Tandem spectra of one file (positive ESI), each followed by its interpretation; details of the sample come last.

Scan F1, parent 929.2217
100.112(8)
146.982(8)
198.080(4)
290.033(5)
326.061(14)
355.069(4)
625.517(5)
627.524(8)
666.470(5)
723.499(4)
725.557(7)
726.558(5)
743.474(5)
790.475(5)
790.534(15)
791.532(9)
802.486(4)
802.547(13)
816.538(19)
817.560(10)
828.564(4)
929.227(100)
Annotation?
Likely siloxane background ion. A better scan would help confirm this. RT = 9.7 min

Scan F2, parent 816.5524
100.112(100) = C6H14N+
101.117(4)
135.005(4)
146.981(19)
184.072(36)
198.086(14)
200.946(3)
202.062(3)
226.957(4)
270.970(8)
325.186(3)
560.314(6) = C31H47NO6P+
569.460(3)
575.497(3)
619.468(6)
623.480(4)
645.463(7) = C39H66O5P+
646.491(7)
769.498(7)
812.553(3)
813.596(3)
816.544(47) = precursor
Annotation?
Tentative composition C47H79NO8P+. A better scan would help confirm this. RT = 10.5 min

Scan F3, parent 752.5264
107.965(3)
134.988(4)
146.981(50)
164.992(5)
184.072(100)
226.916(5)
226.954(8)
263.238(5)
547.472(12) = C35H63O4+
548.465(7) = C34H62NO4+
569.450(12)
570.417(3)
570.465(7)
617.437(4)
617.518(12)
618.516(9)
693.440(19)
694.453(5)
709.379(4)
Which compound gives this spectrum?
Tentative composition C42H75NO8P+. RT = 10.5 min

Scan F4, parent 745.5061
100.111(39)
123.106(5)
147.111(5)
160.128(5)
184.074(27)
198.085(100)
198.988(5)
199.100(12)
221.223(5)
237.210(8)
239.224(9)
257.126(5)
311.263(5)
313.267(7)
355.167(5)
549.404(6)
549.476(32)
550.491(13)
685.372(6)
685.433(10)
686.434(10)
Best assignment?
Losses from the precursor: C3H9N to 686.434. By mass alone: 100.111 C6H14N+. RT = 9.9 min

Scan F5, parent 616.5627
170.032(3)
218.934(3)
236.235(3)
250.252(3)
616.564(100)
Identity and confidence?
Tentative composition C40H74NO3+. A better scan would help confirm this. RT = 10.6 min

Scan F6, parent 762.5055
100.111(7) = C6H14N+
109.097(4)
120.964(9)
121.101(5) = C9H13+
164.008(48)
184.074(100)
185.076(10)
198.088(29) = C6H17NO4P+
216.927(5)
226.954(7)
313.272(5) = C19H37O3+
563.498(14)
564.513(7)
599.505(6)
600.500(5) = C38H66NO4+
621.383(5)
621.485(21) = C41H65O4+
622.456(5) = C36H65NO5P+
623.517(5)
625.521(6) = C41H69O4+
719.464(9) = C41H68O8P+ loss of C2H5N
762.507(9) = precursor
Best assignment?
Tentative composition C43H73NO8P+. RT = 10.6 min

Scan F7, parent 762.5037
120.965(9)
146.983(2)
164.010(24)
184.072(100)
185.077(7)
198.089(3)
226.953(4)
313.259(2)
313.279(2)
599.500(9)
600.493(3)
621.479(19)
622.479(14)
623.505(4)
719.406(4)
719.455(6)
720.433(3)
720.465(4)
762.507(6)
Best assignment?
Tentative composition C41H74NNaO8P+. Class: Glycerophospholipids. RT = 10.0 min

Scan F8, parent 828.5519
100.113(11) = C6H14N+
146.981(95)
184.071(9)
198.090(20)
203.174(4)
337.271(14)
489.241(5)
619.435(5)
619.468(8)
620.478(4)
623.490(13)
624.510(8)
628.534(7)
645.364(7)
645.484(100)
646.372(4)
646.487(49)
647.492(13)
769.481(42) = C43H71NaO8P+ loss of C3H9N
770.482(24) = C43H72NaO8P+•
771.494(5) = C43H73NaO8P+ loss of C3H7N
828.556(46) = precursor
Identity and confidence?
C46H80NNaO8P+; most likely C46H80NO8P as [M+Na]+. No structure assigned. Class: Glycerophospholipids. RT = 10.4 min

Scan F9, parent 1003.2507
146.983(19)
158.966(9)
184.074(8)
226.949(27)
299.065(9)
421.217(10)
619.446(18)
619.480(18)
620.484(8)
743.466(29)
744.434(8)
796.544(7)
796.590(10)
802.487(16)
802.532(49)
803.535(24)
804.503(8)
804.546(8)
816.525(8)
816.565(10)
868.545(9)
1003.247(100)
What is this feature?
Likely siloxane background ion. A better scan would help confirm this. RT = 10.2 min

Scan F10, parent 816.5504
100.112(100) = C6H14N+
101.118(4)
146.981(4)
184.075(10)
198.089(7) = C6H17NO4P+
242.048(5)
301.204(3)
560.308(6) = C31H47NO6P+
561.325(3)
575.499(5) = C37H67O4+
645.488(3)
717.445(2)
816.548(92) = precursor
Which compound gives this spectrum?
Tentative composition C47H79NO8P+. A better scan would help confirm this. RT = 10.0 min

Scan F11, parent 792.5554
95.087(4)
100.112(79) = C6H14N+
101.113(4)
146.983(9)
184.020(4)
184.073(53)
185.075(5)
186.079(2)
198.031(3)
198.089(100) = C6H17NO4P+
203.175(7)
239.239(3)
313.273(26) = C19H37O3+
542.496(3)
599.501(44) = C39H67O4+
600.505(6)
607.477(3)
613.518(3)
725.533(2)
789.600(3)
790.531(6)
792.552(6) = precursor
Annotation?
Tentative composition C45H79NO8P+. RT = 9.6 min

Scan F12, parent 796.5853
100.112(25) = C6H14N+
146.982(7)
184.074(5)
198.089(100) = C6H17NO4P+
199.093(7)
203.181(4)
239.235(4) = C16H31O+
313.272(18) = C19H37O3+
314.276(5)
599.501(35) = C39H67O4+
600.508(14)
601.498(3)
613.519(2)
737.507(2)
796.587(3) = precursor
Identity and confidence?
C45H83NO8P+; most likely C45H82NO8P as [M+H]+. No structure assigned. Class: Glycerophospholipids. RT = 9.4 min.
Candidates for C45H82NO8P [M+H]+, with the chance of each: 10% CCCCCC=CCC=CCC=CCC=CCCCC(=O)OC(COC(=O)CCCCCCCCCCCCCCC)COP(=O)(O)OCCN(CC)CC (in silico) | 90% not listed

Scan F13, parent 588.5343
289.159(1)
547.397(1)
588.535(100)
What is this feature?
Tentative composition C38H70NO3+. A better scan would help confirm this. RT = 9.9 min

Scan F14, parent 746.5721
95.075(3)
100.111(21) = C6H14N+
101.111(4)
135.116(2)
137.135(4)
184.055(3)
184.081(12)
198.089(100) = C6H17NO4P+
199.090(3)
200.951(4)
211.203(2)
237.179(2)
237.216(3)
239.235(6) = C16H31O+
241.239(2)
265.250(2)
549.375(4)
549.489(45) = C35H65O4+
550.429(3)
550.493(18)
551.499(6) = C35H67O4+
What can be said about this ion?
A weak lead: PC 33:1, C41H80NO8P, [M+H]+. A better scan would help confirm this. RT = 9.7 min

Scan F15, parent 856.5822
100.109(31)
114.126(22) = C7H16N+
146.957(13)
146.981(79)
184.072(40)
198.088(100) = C6H17NO4P+
226.951(8)
575.505(32)
576.498(24) = C36H66NO4+
645.489(53) = C43H65O4+
646.494(36) = C39H69NO4P+
670.443(10) = C36H65NO8P+
743.465(9) = C43H68O8P+
769.490(32)
770.477(10) = C44H69NO8P+ loss of C6H14
790.542(29) = C45H77NO8P+ loss of C5H6
791.541(17)
802.534(10) = C46H77NO8P+ loss of C4H6
816.548(26) = C47H79NO8P+ loss of C3H4
817.542(26)
818.564(15) = C47H81NO8P+ loss of C3H2
856.586(47) = precursor
What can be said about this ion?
C50H83NO8P+; most likely C50H84NO9P as [M+H-H2O]+. No structure assigned. RT = 9.7 min

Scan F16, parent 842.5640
100.111(100) = C6H14N+
101.111(4)
146.985(4)
184.073(19)
842.565(11) = precursor
Which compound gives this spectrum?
Tentative composition C47H82NNaO8P+. RT = 9.3 min

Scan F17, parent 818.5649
100.112(100) = C6H14N+
101.112(6)
146.981(16)
184.034(3)
184.073(46)
185.078(3)
198.089(33)
199.088(4)
220.071(3)
226.950(5)
236.032(2)
355.054(3)
619.449(4)
620.451(3)
623.441(3)
623.501(10)
624.502(5) = C40H66NO4+
637.485(2)
639.496(3)
814.541(6)
816.554(7)
818.572(9) = precursor
Annotation?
Tentative composition C45H82NNaO8P+. RT = 9.3 min

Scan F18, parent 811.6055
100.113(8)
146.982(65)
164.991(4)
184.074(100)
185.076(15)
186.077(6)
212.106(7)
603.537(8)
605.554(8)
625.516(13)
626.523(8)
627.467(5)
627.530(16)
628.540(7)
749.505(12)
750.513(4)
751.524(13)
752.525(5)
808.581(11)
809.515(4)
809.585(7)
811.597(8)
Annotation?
A weak lead: PC 38:4, C46H84NO8P, [M+H]+. The selected precursor is its M+1 isotope peak. RT = 9.5 min

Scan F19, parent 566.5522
158.970(5)
226.954(9)
236.237(7) = C16H30N+
252.264(10)
253.280(2)
264.193(3)
264.219(7)
264.267(100) = C18H34N+
265.225(3)
265.267(22)
266.275(4)
282.283(19)
283.277(5)
284.292(5) = C18H38NO+
285.294(3)
548.541(4) = C36H70NO2+ loss of H2O
549.548(2)
564.603(2)
Identity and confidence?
A weak lead: Cer 36:1;O2, C36H71NO3, [M+H]+. A better scan would help confirm this. RT = 9.9 min

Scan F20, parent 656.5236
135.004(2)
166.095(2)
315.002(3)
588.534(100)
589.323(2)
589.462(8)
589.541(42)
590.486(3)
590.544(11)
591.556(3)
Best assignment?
Likely inorganic or metal-containing ion. A better scan would help confirm this. RT = 9.9 min

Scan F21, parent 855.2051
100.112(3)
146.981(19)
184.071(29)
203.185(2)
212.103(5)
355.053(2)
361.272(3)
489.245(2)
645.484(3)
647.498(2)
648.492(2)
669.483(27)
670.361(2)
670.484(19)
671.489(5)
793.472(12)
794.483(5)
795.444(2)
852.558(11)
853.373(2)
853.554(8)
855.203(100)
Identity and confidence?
Likely siloxane background ion. A better scan would help confirm this. RT = 9.3 min

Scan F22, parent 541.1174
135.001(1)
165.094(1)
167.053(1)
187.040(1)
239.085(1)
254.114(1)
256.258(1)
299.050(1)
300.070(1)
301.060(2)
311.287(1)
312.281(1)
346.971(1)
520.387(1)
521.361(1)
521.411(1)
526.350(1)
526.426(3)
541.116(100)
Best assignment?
Likely siloxane background ion. A better scan would help confirm this. RT = 9.3 min

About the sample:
Source given for the study: animalia
Mass spectrometer: maXis
Preparation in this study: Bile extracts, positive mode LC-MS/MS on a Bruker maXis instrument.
Method: positive mode LC-MS/MS, maXis
Material: bile
Dataset: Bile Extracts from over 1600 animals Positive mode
